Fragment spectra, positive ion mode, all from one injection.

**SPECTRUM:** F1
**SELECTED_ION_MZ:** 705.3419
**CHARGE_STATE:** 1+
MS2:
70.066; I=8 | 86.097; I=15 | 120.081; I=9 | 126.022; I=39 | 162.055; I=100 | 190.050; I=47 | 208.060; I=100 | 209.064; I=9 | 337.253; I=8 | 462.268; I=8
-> Small ions: 120.081 C8H10N+, 86.097 C5H12N+, 70.066 C4H8N+. Retention 221 s.

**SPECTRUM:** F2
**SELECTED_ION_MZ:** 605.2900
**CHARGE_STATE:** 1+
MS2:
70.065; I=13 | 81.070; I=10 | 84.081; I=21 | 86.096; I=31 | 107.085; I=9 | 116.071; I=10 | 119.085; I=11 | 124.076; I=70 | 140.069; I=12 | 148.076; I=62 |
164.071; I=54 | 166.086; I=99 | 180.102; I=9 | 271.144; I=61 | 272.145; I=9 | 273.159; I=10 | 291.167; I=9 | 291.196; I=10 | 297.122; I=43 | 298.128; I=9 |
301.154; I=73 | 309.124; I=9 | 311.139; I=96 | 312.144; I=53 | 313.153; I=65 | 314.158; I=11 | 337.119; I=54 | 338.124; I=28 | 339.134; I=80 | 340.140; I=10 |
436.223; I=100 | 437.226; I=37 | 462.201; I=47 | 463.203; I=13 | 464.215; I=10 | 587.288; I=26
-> Small ions: 119.085 C9H11+, 116.071 C5H10NO2+, 107.085 C8H11+, 86.096 C5H12N+, 84.081 C5H10N+, 81.070 C6H9+, 70.065 C4H8N+. Retention 222 s.

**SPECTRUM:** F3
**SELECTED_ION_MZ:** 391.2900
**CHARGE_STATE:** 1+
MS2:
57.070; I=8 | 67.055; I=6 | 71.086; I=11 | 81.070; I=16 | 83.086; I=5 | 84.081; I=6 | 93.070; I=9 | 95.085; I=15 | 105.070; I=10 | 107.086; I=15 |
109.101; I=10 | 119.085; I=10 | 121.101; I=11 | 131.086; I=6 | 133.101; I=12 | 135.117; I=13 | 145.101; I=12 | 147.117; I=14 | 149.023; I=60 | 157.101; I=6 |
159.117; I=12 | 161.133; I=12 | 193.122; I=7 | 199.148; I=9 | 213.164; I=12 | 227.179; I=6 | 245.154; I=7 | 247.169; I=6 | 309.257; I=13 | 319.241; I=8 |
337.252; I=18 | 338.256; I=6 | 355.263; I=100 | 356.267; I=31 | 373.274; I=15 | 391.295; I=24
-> Small ions: 161.133 C12H17+, 159.117 C12H15+, 157.101 C12H13+, 147.117 C11H15+, 145.101 C11H13+, 135.117 C10H15+, 133.101 C10H13+, 131.086 C10H11+, 119.085 C9H11+, 109.101 C8H13+, 107.086 C8H11+, 105.070 C8H9+, 95.085 C7H11+, 93.070 C7H9+, 84.081 C5H10N+, 83.086 C6H11+, 81.070 C6H9+, 71.086 C5H11+, 67.055 C5H7+, 57.070 C4H9+. Retention 223 s.

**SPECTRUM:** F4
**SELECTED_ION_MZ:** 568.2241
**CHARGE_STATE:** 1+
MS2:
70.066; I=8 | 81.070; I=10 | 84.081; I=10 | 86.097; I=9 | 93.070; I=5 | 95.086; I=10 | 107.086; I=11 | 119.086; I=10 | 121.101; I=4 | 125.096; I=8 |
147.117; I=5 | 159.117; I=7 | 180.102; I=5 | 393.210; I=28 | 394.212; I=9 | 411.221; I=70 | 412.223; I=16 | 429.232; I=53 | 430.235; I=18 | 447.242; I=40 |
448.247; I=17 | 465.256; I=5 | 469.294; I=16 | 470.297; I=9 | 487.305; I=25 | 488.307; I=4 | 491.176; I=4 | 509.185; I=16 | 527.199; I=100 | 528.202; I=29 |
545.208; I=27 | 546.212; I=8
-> Small ions: 159.117 C12H15+, 119.086 C9H11+, 107.086 C8H11+, 95.086 C7H11+, 86.097 C5H12N+, 84.081 C5H10N+, 81.070 C6H9+, 70.066 C4H8N+. Retention 225 s.

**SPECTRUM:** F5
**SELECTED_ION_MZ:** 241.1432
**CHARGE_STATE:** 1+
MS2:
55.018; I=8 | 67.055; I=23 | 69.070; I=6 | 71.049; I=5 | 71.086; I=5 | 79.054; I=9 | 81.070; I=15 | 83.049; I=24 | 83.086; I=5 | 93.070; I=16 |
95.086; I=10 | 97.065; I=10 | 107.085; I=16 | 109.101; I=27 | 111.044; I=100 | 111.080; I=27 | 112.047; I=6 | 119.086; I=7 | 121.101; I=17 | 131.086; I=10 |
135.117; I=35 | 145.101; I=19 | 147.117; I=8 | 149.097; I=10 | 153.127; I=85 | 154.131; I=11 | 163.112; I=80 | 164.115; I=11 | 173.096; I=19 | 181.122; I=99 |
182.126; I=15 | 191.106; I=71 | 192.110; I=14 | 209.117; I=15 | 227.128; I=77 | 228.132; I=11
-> Ion C13H21O4+, likely [M+H]+ of C13H20O4; structure open. Retention 226 s.
Fragment ions: 55.018 C3H3O+ | 67.055 C5H7+ | 69.070 C5H9+ | 71.049 C4H7O+ | 71.086 C5H11+ | 79.054 C6H7+ | 81.070 C6H9+ | 83.049 C5H7O+ | 83.086 C6H11+ | 93.070 C7H9+ | 95.086 C7H11+ | 97.065 C6H9O+ | 107.085 C8H11+ | 109.101 C8H13+ | 111.044 C6H7O2+ | 111.080 C7H11O+ | 119.086 C9H11+ | 131.086 C10H11+ | 135.117 C10H15+ | 145.101 C11H13+ | 147.117 C11H15+ | 149.097 C10H13O+ | 153.127 C10H17O+ | 163.112 C11H15O+ | 173.096 C12H13O+ | 181.122 C11H17O2+ | 191.106 C12H15O2+ | 209.117 C12H17O3+ | 227.128 C12H19O4+
Candidates for C13H20O4 [M+H]+, with the chance of each: methyl 7-(3-hydroxy-5-oxocyclopenten-1-yl)heptanoate, COC(=O)CCCCCCC1=CC(O)CC1=O (9%) | methyl 7-(2,5-dioxocyclopentyl)heptanoate, COC(=O)CCCCCCC1C(=O)CCC1=O (9%) | methyl 7-(2-methyl-5-oxo-2H-furan-4-yl)heptanoate, COC(=O)CCCCCCC1=CC(C)OC1=O (4%) | methyl 7-(4-hydroxy-5-oxocyclopenten-1-yl)heptanoate, COC(=O)CCCCCCC1=CCC(O)C1=O (4%) | something else (74%)

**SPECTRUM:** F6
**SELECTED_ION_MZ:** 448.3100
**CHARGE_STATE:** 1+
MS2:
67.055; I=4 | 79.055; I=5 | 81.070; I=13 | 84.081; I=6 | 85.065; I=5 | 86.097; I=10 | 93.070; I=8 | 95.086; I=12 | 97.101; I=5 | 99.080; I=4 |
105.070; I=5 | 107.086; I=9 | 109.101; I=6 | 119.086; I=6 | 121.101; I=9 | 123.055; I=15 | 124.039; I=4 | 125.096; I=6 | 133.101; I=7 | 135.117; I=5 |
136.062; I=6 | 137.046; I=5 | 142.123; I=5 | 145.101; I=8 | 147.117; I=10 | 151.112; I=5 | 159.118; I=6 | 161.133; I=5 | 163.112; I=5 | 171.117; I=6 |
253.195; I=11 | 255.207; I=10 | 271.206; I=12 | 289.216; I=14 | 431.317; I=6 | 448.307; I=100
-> Small ions: 171.117 C13H15+, 161.133 C12H17+, 159.118 C12H15+, 147.117 C11H15+, 145.101 C11H13+, 135.117 C10H15+, 133.101 C10H13+, 119.086 C9H11+, 109.101 C8H13+, 107.086 C8H11+, 105.070 C8H9+, 97.101 C7H13+, 95.086 C7H11+, 93.070 C7H9+, 86.097 C5H12N+, 84.081 C5H10N+, 81.070 C6H9+, 79.055 C6H7+, 67.055 C5H7+. Retention 226 s.

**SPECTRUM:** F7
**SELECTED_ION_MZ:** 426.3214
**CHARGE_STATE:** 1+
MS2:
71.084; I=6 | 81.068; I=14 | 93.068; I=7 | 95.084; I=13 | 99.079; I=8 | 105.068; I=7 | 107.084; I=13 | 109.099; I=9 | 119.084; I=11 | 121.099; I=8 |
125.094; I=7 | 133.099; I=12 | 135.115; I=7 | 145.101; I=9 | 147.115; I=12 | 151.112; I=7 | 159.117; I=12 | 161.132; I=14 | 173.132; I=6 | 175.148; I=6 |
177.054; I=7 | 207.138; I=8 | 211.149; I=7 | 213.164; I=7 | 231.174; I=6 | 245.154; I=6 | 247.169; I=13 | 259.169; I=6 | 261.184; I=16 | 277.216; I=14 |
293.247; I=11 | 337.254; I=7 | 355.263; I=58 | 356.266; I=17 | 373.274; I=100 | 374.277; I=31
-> Likely cholic acid, CC(CCC(=O)O)C1CCC2C3C(O)CC4CC(O)CCC4(C)C3CC(O)C12C or a close isomer (C24H40O5, [M+NH4]+). Class: Steroids and steroid derivatives. This scan alone may not settle the call. Retention 227 s.
Fragment ions: 145.101 C11H13+ | 151.112 C10H15O+ | 159.117 C12H15+ | 161.132 C12H17+ | 173.132 C13H17+ | 175.148 C13H19+ | 177.054 C10H9O3+ | 207.138 C13H19O2+ | 211.149 C16H19+ | 213.164 C16H21+ | 231.174 C16H23O+ | 277.216 C18H29O2+ | 293.247 C19H33O2+ | 337.254 C24H33O+ | 355.263 C24H35O2+ | 373.274 C24H37O3+
Candidates for C24H40O5 [M+NH4]+, with the chance of each: cholic acid, CC(CCC(=O)O)C1CCC2C3C(O)CC4CC(O)CCC4(C)C3CC(O)C12C (18%) | 3alpha,11beta,12beta-Trihydroxy-5beta-cholan-24-oic Acid, CC(CCC(=O)O)C1CCC2C3CCC4CC(O)CCC4(C)C3C(O)C(O)C12C (7%) | 3a,4b,12a-Trihydroxy-5b-cholanoic acid, CC(CCC(=O)O)C1CCC2C3CCC4C(O)C(O)CCC4(C)C3CC(O)C12C (7%) | CC(CCC(=O)O)C1CCC2C3CCC4CC(O)(O)CCC4(C)C3CC(O)C12C (6%) | 3beta,5alpha,6beta-Trihydroxycholan-24-oic Acid, CC(CCC(=O)O)C1CCC2C3CC(O)C4(O)CC(O)CCC4(C)C3CCC12C (5%) | something else (57%)

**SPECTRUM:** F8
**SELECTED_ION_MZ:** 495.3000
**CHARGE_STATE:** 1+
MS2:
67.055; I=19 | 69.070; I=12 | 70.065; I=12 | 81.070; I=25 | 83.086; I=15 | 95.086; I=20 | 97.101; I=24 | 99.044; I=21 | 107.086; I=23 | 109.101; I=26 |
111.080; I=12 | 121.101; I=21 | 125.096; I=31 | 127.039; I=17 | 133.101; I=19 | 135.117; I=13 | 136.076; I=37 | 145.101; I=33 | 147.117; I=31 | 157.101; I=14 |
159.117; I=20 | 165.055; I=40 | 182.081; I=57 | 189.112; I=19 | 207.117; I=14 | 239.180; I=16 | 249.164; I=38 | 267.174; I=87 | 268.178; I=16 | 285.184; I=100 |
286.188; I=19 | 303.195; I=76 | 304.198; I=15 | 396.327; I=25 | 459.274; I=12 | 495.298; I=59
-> Small ions: 159.117 C12H15+, 157.101 C12H13+, 147.117 C11H15+, 145.101 C11H13+, 135.117 C10H15+, 133.101 C10H13+, 109.101 C8H13+, 107.086 C8H11+, 97.101 C7H13+, 95.086 C7H11+, 83.086 C6H11+, 81.070 C6H9+, 70.065 C4H8N+, 69.070 C5H9+, 67.055 C5H7+. Retention 227 s.

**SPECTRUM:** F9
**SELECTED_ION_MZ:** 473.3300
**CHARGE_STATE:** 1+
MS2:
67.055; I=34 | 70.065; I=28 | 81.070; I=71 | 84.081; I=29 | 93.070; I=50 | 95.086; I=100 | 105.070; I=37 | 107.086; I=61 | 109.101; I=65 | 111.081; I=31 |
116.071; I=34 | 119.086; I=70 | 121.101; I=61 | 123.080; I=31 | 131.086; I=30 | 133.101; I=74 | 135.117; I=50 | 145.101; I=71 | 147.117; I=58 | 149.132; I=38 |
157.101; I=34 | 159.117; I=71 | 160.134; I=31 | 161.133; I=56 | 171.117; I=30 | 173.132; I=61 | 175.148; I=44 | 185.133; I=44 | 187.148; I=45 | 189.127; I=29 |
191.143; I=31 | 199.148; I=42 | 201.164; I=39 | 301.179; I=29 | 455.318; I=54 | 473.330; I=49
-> Small ions: 173.132 C13H17+, 171.117 C13H15+, 161.133 C12H17+, 160.134 C8H18NO2+, 159.117 C12H15+, 157.101 C12H13+, 149.132 C11H17+, 147.117 C11H15+, 145.101 C11H13+, 135.117 C10H15+, 133.101 C10H13+, 131.086 C10H11+, 119.086 C9H11+, 116.071 C5H10NO2+, 109.101 C8H13+, 107.086 C8H11+, 105.070 C8H9+, 95.086 C7H11+, 93.070 C7H9+, 84.081 C5H10N+, 81.070 C6H9+, 70.065 C4H8N+, 67.055 C5H7+. Retention 227 s.

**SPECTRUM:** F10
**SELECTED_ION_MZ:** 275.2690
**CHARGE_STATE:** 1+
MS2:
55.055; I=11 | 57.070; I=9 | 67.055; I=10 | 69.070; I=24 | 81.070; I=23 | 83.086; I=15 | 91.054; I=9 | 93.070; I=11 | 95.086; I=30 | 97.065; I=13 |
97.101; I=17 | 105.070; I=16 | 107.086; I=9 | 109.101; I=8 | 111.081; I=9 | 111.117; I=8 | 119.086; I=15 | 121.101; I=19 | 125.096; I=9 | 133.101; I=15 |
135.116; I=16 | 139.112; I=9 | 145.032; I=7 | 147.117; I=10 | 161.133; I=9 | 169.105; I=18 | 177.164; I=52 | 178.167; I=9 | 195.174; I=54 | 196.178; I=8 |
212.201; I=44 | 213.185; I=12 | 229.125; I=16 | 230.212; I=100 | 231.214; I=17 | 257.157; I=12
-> Formula candidates: C15H35N2O2+ (score 0.08, explains 65%). Losses from the precursor: C2H7N to 230.212. Small ions: 97.101 C7H13+, 69.070 C5H9+, 67.055 C5H7+, 57.070 C4H9+, 55.055 C4H7+. Retention 229 s.

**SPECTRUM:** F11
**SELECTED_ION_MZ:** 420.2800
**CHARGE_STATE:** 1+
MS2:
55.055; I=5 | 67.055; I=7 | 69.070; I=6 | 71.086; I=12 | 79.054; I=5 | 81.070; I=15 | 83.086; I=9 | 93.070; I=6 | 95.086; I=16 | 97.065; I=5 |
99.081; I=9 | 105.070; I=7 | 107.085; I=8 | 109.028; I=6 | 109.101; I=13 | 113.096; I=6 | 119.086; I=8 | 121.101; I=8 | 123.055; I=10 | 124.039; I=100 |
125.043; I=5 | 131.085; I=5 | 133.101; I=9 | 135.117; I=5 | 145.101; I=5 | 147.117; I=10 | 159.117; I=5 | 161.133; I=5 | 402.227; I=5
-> Small ions: 161.133 C12H17+, 159.117 C12H15+, 147.117 C11H15+, 145.101 C11H13+, 133.101 C10H13+, 119.086 C9H11+, 109.101 C8H13+, 107.085 C8H11+, 105.070 C8H9+, 95.086 C7H11+, 93.070 C7H9+, 83.086 C6H11+, 81.070 C6H9+, 71.086 C5H11+, 69.070 C5H9+, 67.055 C5H7+, 55.055 C4H7+. Retention 231 s.

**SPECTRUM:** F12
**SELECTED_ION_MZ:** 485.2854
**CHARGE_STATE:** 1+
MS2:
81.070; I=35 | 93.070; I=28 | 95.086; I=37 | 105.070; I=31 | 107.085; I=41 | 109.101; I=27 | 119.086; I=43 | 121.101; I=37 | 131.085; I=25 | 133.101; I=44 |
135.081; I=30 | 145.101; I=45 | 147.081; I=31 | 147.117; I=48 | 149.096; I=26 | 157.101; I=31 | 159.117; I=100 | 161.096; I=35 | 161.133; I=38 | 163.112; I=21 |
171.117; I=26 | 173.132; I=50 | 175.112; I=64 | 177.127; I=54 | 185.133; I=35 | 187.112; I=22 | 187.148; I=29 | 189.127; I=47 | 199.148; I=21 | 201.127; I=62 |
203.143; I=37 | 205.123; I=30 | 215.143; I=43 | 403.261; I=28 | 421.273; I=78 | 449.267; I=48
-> Ion C29H41O6+, likely [M+H]+ of C29H40O6; structure open. This scan alone may not settle the call. Retention 232 s.
Fragment ions: 81.070 C6H9+ | 93.070 C7H9+ | 95.086 C7H11+ | 105.070 C8H9+ | 107.085 C8H11+ | 109.101 C8H13+ | 119.086 C9H11+ | 131.085 C10H11+ | 133.101 C10H13+ | 135.081 C9H11O+ | 145.101 C11H13+ | 147.081 C10H11O+ | 147.117 C11H15+ | 149.096 C10H13O+ | 157.101 C12H13+ | 159.117 C12H15+ | 161.096 C11H13O+ | 161.133 C12H17+ | 163.112 C11H15O+ | 171.117 C13H15+ | 173.132 C13H17+ | 175.112 C12H15O+ | 177.127 C12H17O+ | 185.133 C14H17+ | 187.112 C13H15O+ | 187.148 C14H19+ | 189.127 C13H17O+ | 199.148 C15H19+ | 201.127 C14H17O+ | 203.143 C14H19O+ | 205.123 C13H17O2+ | 215.143 C15H19O+ | 403.261 C28H35O2+ | 421.273 C28H37O3+ | 449.267 C29H37O4+

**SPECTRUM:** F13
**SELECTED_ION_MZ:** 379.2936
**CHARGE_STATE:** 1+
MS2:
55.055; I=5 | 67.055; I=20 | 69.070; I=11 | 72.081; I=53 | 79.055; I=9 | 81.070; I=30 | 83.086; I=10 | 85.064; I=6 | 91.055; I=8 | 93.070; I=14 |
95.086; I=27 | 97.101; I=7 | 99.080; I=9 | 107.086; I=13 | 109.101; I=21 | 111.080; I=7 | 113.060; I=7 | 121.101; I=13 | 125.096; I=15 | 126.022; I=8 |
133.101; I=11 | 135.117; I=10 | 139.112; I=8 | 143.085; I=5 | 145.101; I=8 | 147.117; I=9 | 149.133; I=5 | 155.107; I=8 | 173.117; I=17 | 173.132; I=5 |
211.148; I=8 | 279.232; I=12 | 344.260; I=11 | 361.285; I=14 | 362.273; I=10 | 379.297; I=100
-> Best ion formula, uncertain: C22H39N2O3+. Retention 232 s.
Fragment ions: 55.055 C4H7+ | 67.055 C5H7+ | 69.070 C5H9+ | 72.081 C4H10N+ | 79.055 C6H7+ | 81.070 C6H9+ | 83.086 C6H11+ | 85.064 C5H9O+ | 91.055 C7H7+ | 93.070 C7H9+ | 95.086 C7H11+ | 97.101 C7H13+ | 99.080 C6H11O+ | 107.086 C8H11+ | 109.101 C8H13+ | 111.080 C7H11O+ | 113.060 C6H9O2+ | 125.096 C8H13O+ | 133.101 C10H13+ | 135.117 C10H15+ | 139.112 C9H15O+ | 143.085 C11H11+ | 145.101 C11H13+ | 147.117 C11H15+ | 149.133 C11H17+ | 155.107 C9H15O2+ | 173.117 C9H17O3+ | 173.132 C13H17+ | 279.232 C18H31O2+ | 344.260 C22H34NO2+ | 361.285 C22H37N2O2+ | 379.297 precursor

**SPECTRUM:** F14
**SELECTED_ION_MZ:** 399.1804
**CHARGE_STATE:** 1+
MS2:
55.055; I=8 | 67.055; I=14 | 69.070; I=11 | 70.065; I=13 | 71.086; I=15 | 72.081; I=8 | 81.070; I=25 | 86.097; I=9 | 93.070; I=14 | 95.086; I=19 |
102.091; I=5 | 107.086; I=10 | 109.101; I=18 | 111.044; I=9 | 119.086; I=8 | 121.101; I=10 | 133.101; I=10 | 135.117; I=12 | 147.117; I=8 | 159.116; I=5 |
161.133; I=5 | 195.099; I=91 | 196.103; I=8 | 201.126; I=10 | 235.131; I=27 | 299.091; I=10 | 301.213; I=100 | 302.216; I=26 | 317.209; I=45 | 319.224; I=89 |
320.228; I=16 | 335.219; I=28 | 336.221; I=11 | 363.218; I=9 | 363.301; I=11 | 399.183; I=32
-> Losses from the precursor: SO3 to 319.224. Small ions: 161.133 C12H17+, 159.116 C12H15+, 147.117 C11H15+, 135.117 C10H15+, 133.101 C10H13+, 119.086 C9H11+, 109.101 C8H13+, 107.086 C8H11+, 95.086 C7H11+, 93.070 C7H9+, 86.097 C5H12N+, 81.070 C6H9+, 72.081 C4H10N+, 71.086 C5H11+, 70.065 C4H8N+, 69.070 C5H9+, 67.055 C5H7+, 55.055 C4H7+. Retention 237 s.

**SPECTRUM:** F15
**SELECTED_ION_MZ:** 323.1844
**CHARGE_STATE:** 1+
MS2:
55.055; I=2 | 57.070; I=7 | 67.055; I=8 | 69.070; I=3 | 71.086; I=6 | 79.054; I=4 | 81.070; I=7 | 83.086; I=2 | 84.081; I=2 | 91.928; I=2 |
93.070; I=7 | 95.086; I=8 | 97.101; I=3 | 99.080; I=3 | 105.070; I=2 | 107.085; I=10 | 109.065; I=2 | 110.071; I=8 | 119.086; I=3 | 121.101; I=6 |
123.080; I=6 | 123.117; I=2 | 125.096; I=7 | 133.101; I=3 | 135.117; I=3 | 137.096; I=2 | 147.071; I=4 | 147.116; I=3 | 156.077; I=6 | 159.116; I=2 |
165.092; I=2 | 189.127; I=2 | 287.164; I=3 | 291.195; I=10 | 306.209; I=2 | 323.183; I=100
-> Losses from the precursor: 2 H2O to 287.164. Small ions: 159.116 C12H15+, 135.117 C10H15+, 133.101 C10H13+, 123.117 C9H15+, 119.086 C9H11+, 109.065 C7H9O+, 107.085 C8H11+, 105.070 C8H9+, 97.101 C7H13+, 95.086 C7H11+, 93.070 C7H9+, 84.081 C5H10N+, 83.086 C6H11+, 81.070 C6H9+, 79.054 C6H7+, 71.086 C5H11+, 69.070 C5H9+, 67.055 C5H7+, 57.070 C4H9+, 55.055 C4H7+. Retention 239 s.

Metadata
Species: Mus musculus
Acquired on: Q Exactive
Preparation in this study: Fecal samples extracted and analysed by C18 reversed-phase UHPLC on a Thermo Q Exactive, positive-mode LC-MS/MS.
Strain: C57BL/6N
Latitude and longitude as deposited: 42.06 N, 87.67 W
Method: C18 RP UHPLC, Q Exactive, positive mode
Time: before sleep disruption
Medium: regular chow diet
Material: feces
Treatment: sleep disruption
Study: ONR MouseStudy
MassIVE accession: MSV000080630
